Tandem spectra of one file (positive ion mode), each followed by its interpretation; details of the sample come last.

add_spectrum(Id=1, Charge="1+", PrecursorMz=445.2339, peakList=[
    (70.065, 3),
    (72.081, 56, "C4H10N+"),
    (73.065, 1),
    (73.084, 1),
    (86.097, 7, "C5H12N+"),
    (89.107, 2),
    (120.081, 3),
    (137.060, 44, "C8H9O2+"),
    (173.128, 2),
    (179.071, 16, "C10H11O3+"),
    (201.124, 1),
    (249.159, 5, "C14H21N2O2+"),
    (250.144, 100, "C14H20NO3+"),
    (251.147, 6),
    (267.170, 79, "C14H23N2O3+"),
    (268.174, 5),
    (445.234, 23, "C24H33N2O6+ precursor")
])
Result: [M+H]+ of C24H32N2O6; best candidate, uncertain: JBIR-94, COc1cc(CCC(=O)NCCCCNC(=O)CCc2ccc(O)c(OC)c2)ccc1O. Likely class: Phenols. (p = 0.70). tR 199 s.
Possible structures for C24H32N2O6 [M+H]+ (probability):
- JBIR-94, COc1cc(CCC(=O)NCCCCNC(=O)CCc2ccc(O)c(OC)c2)ccc1O, p=70%
- something else, p=30%

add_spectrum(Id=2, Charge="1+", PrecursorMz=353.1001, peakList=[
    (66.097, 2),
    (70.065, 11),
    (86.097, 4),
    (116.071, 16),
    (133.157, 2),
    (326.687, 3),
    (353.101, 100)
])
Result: Fragments with one fitting formula: 116.071 C5H10NO2+, 86.097 C5H12N+, 70.065 C4H8N+. Often a marker: 86.097 (leucine or isoleucine immonium), 70.065 (proline immonium); isomers are possible. tR 201 s.

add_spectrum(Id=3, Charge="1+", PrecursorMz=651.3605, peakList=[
    (86.097, 48, "C5H12N+"),
    (116.071, 53, "C5H10NO2+"),
    (120.081, 19, "C8H10N+"),
    (194.118, 13, "C11H16NO2+"),
    (198.092, 15, "C13H12NO+"),
    (212.128, 41, "C11H18NO3+"),
    (228.103, 26, "C14H14NO2+"),
    (229.155, 28, "C11H21N2O3+"),
    (230.139, 16, "C11H20NO4+"),
    (233.165, 20, "C14H21N2O+"),
    (246.113, 13, "C14H16NO3+"),
    (261.160, 17, "C15H21N2O2+"),
    (264.123, 77, "C14H18NO4+"),
    (311.175, 94, "C19H23N2O2+"),
    (339.171, 43, "C20H23N2O3+"),
    (341.187, 100, "C20H25N2O3+"),
    (359.197, 75, "C20H27N2O4+"),
    (369.182, 49, "C21H25N2O4+"),
    (377.208, 18, "C20H29N2O5+"),
    (387.193, 36, "C21H27N2O5+"),
    (452.255, 25, "C28H36O5+•"),
    (482.266, 30, "C29H38O6+•")
])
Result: Tentative composition C32H51N4O10+. (p = 0.64). tR 202 s.

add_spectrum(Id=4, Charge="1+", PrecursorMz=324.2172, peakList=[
    (81.070, 7, "C6H9+"),
    (84.081, 7, "C5H10N+"),
    (86.097, 100, "C5H12N+"),
    (89.880, 6),
    (91.054, 14, "C7H7+"),
    (105.070, 24, "C8H9+"),
    (107.086, 6, "C8H11+"),
    (119.086, 8, "C9H11+"),
    (128.107, 9, "C7H14NO+"),
    (131.086, 8, "C10H11+"),
    (132.102, 64, "C6H14NO2+"),
    (133.101, 45, "C10H13+"),
    (147.117, 31, "C11H15+"),
    (151.112, 14, "C10H15O+"),
    (175.112, 37, "C12H15O+"),
    (193.123, 9, "C12H17O2+"),
    (194.157, 7),
    (202.084, 34),
    (259.175, 6),
    (260.203, 10),
    (295.246, 7),
    (324.218, 25, "C18H30NO4+ precursor")
])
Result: [M+H]+ of C18H29NO4; probably JA-L-Ile, CCC=CCC1C(=O)CCC1CC(=O)NC(C(=O)O)C(C)CC or a near isomer. (p = 0.88). tR 198 s.
Possible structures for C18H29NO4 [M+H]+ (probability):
- JA-L-Ile, CCC=CCC1C(=O)CCC1CC(=O)NC(C(=O)O)C(C)CC, p=88%
- CCC=CCC1C(=O)CCC1CC(=O)NC(CC(C)C)C(=O)O, p=3%
- something else, p=9%

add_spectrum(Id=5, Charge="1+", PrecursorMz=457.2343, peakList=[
    (70.065, 12, "C4H8N+"),
    (72.081, 9, "C4H10N+"),
    (86.097, 39, "C5H12N+"),
    (98.060, 4),
    (107.049, 32, "C7H7O+"),
    (110.072, 3),
    (116.071, 3),
    (120.081, 4, "C8H10N+"),
    (125.107, 27, "C7H13N2+"),
    (126.092, 69, "C7H12NO+"),
    (129.103, 3),
    (130.087, 13, "C6H12NO2+"),
    (136.076, 3),
    (143.118, 33, "C7H15N2O+"),
    (144.102, 63, "C7H14NO2+"),
    (149.060, 4),
    (206.118, 100, "C12H16NO2+"),
    (207.122, 3),
    (291.170, 44, "C16H23N2O3+"),
    (292.153, 23),
    (309.181, 62, "C16H25N2O4+"),
    (457.240, 12)
])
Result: Tentative composition C25H33N2O6+. (p = 0.50). tR 198 s.
Possible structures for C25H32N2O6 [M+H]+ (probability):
- O=C(O)CCCN(CCCNC(=O)CCc1ccc(O)cc1)C(=O)CCc1ccc(O)cc1 (in silico), p=12%
- something else, p=88%

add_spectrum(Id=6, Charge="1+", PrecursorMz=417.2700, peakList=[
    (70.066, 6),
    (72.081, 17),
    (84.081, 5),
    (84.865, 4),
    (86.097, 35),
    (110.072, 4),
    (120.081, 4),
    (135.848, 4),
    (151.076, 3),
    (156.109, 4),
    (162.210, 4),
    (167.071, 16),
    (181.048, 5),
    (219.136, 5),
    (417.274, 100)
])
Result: Fragments with one fitting formula: 151.076 C9H11O2+, 120.081 C8H10N+, 86.097 C5H12N+, 84.081 C5H10N+, 72.081 C4H10N+, 70.066 C4H8N+. Often a marker: 86.097 (leucine or isoleucine immonium), 84.081 (lysine or pipecolate immonium), 70.066 (proline immonium); isomers are possible. tR 199 s.

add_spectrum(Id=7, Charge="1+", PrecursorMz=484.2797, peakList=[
    (69.047, 6),
    (70.066, 64, "C4H8N+"),
    (72.081, 68, "C4H10N+"),
    (84.045, 11, "C4H6NO+"),
    (84.081, 8, "C5H10N+"),
    (86.097, 93, "C5H12N+"),
    (107.049, 10, "C7H7O+"),
    (110.071, 30, "C5H8N3+"),
    (120.081, 53, "C8H10N+"),
    (123.163, 7),
    (143.118, 7, "C7H15N2O+"),
    (156.078, 7, "C6H10N3O2+"),
    (166.087, 29, "C9H12NO2+"),
    (187.036, 6, "C6H7N2O5+"),
    (206.118, 100, "C12H16NO2+"),
    (270.896, 7),
    (277.192, 12, "C16H25N2O2+"),
    (294.783, 6),
    (318.219, 60, "C18H28N3O2+"),
    (336.229, 14, "C18H30N3O3+"),
    (342.656, 7),
    (347.142, 6)
])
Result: [M+H]+ of C27H37N3O5; best candidate, uncertain: CC(=O)NCCCCN(CCCNC(=O)CCc1ccc(O)cc1)C(=O)CCc1ccc(O)cc1. This scan alone may not settle the call. (p = 0.56). tR 198 s.
Possible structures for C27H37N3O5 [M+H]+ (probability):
- CC(=O)NCCCCN(CCCNC(=O)CCc1ccc(O)cc1)C(=O)CCc1ccc(O)cc1, p=56%
- something else, p=44%

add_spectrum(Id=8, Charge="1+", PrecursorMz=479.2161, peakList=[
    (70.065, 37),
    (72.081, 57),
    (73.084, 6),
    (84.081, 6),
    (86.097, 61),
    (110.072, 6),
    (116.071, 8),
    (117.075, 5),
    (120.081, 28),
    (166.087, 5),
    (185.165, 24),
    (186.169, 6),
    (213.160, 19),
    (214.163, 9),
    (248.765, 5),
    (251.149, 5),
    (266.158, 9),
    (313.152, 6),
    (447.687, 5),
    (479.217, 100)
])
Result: Fragments with one fitting formula: 120.081 C8H10N+, 116.071 C5H10NO2+, 110.072 C5H8N3+, 86.097 C5H12N+, 84.081 C5H10N+, 72.081 C4H10N+, 70.065 C4H8N+. Often a marker: 120.081 (phenylalanine immonium), 86.097 (leucine or isoleucine immonium), 70.065 (proline immonium); isomers are possible. tR 198 s.

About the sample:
Source: Mus musculus
Instrument: Q Exactive
Study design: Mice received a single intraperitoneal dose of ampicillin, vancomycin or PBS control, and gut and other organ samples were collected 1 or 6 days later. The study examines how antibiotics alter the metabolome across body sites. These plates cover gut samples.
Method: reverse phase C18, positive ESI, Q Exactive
Extract: methanol-water (1:1)
Title: ABX 3D Mouse Plates 1-16
